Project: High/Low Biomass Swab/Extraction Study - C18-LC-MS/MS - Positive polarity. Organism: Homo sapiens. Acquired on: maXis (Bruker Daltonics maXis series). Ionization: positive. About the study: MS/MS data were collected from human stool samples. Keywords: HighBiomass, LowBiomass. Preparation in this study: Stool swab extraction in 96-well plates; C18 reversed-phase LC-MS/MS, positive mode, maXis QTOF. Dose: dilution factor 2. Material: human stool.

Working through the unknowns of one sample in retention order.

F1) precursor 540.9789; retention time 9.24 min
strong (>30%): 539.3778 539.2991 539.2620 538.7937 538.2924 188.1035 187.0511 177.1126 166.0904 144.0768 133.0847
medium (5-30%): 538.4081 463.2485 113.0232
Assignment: Low-mass fragments fit 113.0232 C5H5O3+. No formula scored well. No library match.

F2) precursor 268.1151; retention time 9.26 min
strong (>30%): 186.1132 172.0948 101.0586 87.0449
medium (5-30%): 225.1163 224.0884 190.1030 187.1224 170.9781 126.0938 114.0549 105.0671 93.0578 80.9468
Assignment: Low-mass fragments fit 114.0549 C5H8NO2+. No formula scored well. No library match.

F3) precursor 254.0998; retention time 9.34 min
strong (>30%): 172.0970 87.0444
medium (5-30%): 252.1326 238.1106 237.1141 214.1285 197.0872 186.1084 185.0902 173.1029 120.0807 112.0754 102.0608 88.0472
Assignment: Low-mass fragments fit 172.0970 C8H14NO3+, 112.0754 C6H10NO+, 87.0444 C4H7O2+. No formula scored well. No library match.

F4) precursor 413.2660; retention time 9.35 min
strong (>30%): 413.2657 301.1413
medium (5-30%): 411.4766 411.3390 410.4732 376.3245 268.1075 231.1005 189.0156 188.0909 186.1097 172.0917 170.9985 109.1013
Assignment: Ion formula probably C24H38NaO4+.

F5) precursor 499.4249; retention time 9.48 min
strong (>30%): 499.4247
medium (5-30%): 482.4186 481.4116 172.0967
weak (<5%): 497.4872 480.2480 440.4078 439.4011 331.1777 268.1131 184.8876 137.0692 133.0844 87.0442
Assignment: Ion formula probably C32H55N2O2+.
Peaks:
- 87.0442 C4H7O2+
- 439.4011 C30H51N2+ loss of C2H4O2
- 481.4116 C32H53N2O+ loss of H2O
- 499.4247 C32H55N2O2+ (precursor)

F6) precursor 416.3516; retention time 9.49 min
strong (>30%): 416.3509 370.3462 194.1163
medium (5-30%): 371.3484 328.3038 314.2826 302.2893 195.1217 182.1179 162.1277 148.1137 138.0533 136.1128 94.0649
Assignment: Ion formula probably C27H46NO2+. A better scan would help confirm this.
Peaks:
- 94.0649 C6H8N+
- 162.1277 C11H16N+
- 194.1163 C11H16NO2+
- 314.2826 C22H36N+
- 370.3462 C26H44N+ loss of CH2O2
- 416.3509 C27H46NO2+ (precursor)

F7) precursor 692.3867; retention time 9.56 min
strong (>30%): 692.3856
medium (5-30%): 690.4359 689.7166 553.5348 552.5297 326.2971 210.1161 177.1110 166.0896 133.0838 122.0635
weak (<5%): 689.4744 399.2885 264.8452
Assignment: No formula scored well. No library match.

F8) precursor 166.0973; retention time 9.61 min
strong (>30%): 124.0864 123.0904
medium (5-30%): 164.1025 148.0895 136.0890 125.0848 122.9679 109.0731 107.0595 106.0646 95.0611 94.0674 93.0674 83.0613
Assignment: C8H12N3O+; most likely C8H11N3O as [M+H]+. No structure assigned.
Peaks:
- 106.0646 C7H8N+ loss of CH4N2O
- 107.0595 C6H7N2+ loss of C2H5NO
- 123.0904 C7H11N2+ loss of HNCO
- 124.0864 C6H10N3+ loss of C2H2O
Candidates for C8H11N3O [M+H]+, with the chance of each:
- CC(=O)Nc1c(N)cccc1N (in silico), p=0.05
- CC(=O)Nc1ccc(C)c(N)n1 (in silico), p=0.04
- CC(=O)Nc1nc(N)ccc1C (in silico), p=0.04
- other, p=0.87

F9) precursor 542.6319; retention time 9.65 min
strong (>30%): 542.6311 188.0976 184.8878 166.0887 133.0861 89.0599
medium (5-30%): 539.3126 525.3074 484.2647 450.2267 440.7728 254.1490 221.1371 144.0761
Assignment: Low-mass fragments fit 144.0761 C5H10N3O2+, 133.0861 C6H13O3+, 89.0599 C4H9O2+. Possible markers: 133.0861 (polyethylene glycol unit), 89.0599 (polyethylene glycol unit). No formula scored well. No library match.

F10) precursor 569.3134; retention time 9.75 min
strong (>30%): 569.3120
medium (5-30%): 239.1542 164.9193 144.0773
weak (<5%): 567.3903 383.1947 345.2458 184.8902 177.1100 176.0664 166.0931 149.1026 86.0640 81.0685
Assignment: No formula scored well. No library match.

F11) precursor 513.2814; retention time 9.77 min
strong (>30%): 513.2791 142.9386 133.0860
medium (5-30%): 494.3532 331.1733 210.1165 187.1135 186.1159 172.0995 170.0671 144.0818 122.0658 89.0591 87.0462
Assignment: Low-mass fragments fit 133.0860 C6H13O3+, 89.0591 C4H9O2+. Possible markers: 133.0860 (polyethylene glycol unit), 89.0591 (polyethylene glycol unit). No formula scored well. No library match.

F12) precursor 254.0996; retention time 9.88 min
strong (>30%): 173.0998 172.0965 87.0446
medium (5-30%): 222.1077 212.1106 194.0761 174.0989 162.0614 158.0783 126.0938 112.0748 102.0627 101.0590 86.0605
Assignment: Low-mass fragments fit 172.0965 C8H14NO3+. No formula scored well. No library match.

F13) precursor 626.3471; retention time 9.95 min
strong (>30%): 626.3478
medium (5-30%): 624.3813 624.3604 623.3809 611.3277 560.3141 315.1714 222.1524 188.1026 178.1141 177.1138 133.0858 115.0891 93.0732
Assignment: Low-mass fragments fit 133.0858 C6H13O3+. Possible markers: 133.0858 (polyethylene glycol unit). No formula scored well. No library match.

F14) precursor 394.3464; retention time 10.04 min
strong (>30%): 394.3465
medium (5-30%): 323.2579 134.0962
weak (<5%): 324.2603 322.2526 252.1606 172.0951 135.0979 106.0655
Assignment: Likely DODPA, CC(C)(C)CC(C)(C)c1ccc(Nc2ccc(C(C)(C)CC(C)(C)C)cc2)cc1 (C28H43N, [M+H]+).
Peaks:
- 106.0655 C7H8N+
- 134.0962 C9H12N+
- 322.2526 C23H32N+ (piece *C(C)(C)c1ccc(Nc2ccc(C(C)(C)CC(C)(C)C)cc2)cc1)
- 394.3465 C28H44N+ (precursor)
Candidates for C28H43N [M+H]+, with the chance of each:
- DODPA, CC(C)(C)CC(C)(C)c1ccc(Nc2ccc(C(C)(C)CC(C)(C)C)cc2)cc1, p=0.71
- CCCCCC(C)(C)c1ccc(Nc2ccc(C(C)(C)CCCCC)cc2)cc1, p=0.12
- CCC(C)(C)C(C)(C)c1ccc(Nc2ccc(C(C)(C)C(C)(C)CC)cc2)cc1, p=0.04
- other, p=0.13

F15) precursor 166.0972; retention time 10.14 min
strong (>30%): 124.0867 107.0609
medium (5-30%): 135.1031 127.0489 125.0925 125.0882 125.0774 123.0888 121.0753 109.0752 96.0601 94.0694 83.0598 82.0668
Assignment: C8H12N3O+; most likely C8H11N3O as [M+H]+. No structure assigned.
Peaks:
- 83.0598 C4H7N2+ loss of C4H5NO
- 107.0609 C6H7N2+ loss of C2H5NO
- 109.0752 C6H9N2+ loss of C2H3NO
- 121.0753 C7H9N2+ loss of CH3NO
- 124.0867 C6H10N3+ loss of C2H2O

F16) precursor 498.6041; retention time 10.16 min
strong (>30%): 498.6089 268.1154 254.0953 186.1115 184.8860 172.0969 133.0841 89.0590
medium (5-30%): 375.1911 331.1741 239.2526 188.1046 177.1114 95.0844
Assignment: Low-mass fragments fit 172.0969 C8H14NO3+, 89.0590 C4H9O2+. Possible markers: 89.0590 (polyethylene glycol unit). No formula scored well. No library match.

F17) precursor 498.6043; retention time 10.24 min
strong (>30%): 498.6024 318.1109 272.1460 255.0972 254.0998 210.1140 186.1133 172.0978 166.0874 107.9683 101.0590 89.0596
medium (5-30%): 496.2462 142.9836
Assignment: Low-mass fragments fit 89.0596 C4H9O2+. Possible markers: 89.0596 (polyethylene glycol unit). No formula scored well. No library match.

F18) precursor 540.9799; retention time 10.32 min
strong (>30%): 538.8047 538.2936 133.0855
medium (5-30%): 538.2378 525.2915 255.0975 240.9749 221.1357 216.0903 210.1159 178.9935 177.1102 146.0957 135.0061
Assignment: Low-mass fragments fit 146.0957 C10H12N+, 133.0855 C6H13O3+. Possible markers: 133.0855 (polyethylene glycol unit). No formula scored well. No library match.

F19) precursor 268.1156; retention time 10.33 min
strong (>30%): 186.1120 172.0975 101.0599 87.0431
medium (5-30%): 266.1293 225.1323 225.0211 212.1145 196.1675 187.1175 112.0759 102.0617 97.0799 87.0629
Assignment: Low-mass fragments fit 112.0759 C6H10NO+, 101.0599 C5H9O2+, 87.0431 C4H7O2+. No formula scored well. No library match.

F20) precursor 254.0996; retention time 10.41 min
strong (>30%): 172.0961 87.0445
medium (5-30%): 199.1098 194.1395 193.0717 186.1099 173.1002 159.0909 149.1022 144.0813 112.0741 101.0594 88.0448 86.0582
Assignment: C10H17NNaO5+; most likely C10H17NO5 as [M+Na]+. No structure assigned. A better scan would help confirm this.
Peaks:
- 87.0445 C4H7O2+
- 101.0594 C5H9O2+
- 172.0961 C8H14NO3+ loss of C2H3NaO2
Candidates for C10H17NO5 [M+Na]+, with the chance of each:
- 2-[acetyl(2-acetyloxyethyl)amino]ethyl acetate, CC(=O)OCCN(CCOC(C)=O)C(C)=O, p=0.37
- other, p=0.63

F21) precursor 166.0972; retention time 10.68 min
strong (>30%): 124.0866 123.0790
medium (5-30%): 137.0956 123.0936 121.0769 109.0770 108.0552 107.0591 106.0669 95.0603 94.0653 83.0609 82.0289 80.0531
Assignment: C8H12N3O+; most likely C8H11N3O as [M+H]+. No structure assigned.
Peaks:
- 82.0289 C4H4NO+ loss of C4H8N2
- 83.0609 C4H7N2+ loss of C4H5NO
- 94.0653 C6H8N+ loss of C2H4N2O
- 95.0603 C5H7N2+ loss of C3H5NO
- 107.0591 C6H7N2+ loss of C2H5NO
- 108.0552 C5H6N3+ loss of C3H6O
- 123.0790 C6H9N3+•
- 124.0866 C6H10N3+ loss of C2H2O
Candidates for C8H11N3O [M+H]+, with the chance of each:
- CC(=O)Nc1c(N)cccc1N (in silico), p=0.05
- CC(=O)Nc1cc(C)cc(N)n1 (in silico), p=0.05
- CC(=O)Nc1ccc(C)c(N)n1 (in silico), p=0.04
- other, p=0.86

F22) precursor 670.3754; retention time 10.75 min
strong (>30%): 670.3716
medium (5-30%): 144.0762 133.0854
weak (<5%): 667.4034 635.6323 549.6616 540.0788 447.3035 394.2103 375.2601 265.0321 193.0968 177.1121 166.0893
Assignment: Low-mass fragments fit 144.0762 C5H10N3O2+, 133.0854 C6H13O3+. Possible markers: 133.0854 (polyethylene glycol unit). No formula scored well. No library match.

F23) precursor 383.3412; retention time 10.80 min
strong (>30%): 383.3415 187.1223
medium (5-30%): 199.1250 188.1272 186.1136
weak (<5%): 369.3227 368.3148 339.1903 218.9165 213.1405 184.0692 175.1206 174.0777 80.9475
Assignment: Ion formula probably C26H43N2+.
Peaks:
- 187.1223 C12H15N2+
- 383.3415 C26H43N2+ (precursor)

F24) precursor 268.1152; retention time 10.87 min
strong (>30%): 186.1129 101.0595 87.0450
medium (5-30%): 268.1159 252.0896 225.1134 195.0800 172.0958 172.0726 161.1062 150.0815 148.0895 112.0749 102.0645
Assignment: Low-mass fragments fit 161.1062 C10H13N2+, 101.0595 C5H9O2+. No formula scored well. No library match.

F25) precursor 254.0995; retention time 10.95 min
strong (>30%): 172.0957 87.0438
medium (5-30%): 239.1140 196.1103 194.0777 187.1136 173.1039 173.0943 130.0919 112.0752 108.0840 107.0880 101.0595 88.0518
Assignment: Precursor loses C2H4O2 to 194.0777. Low-mass fragments fit 112.0752 C6H10NO+, 101.0595 C5H9O2+, 87.0438 C4H7O2+. No formula scored well. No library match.
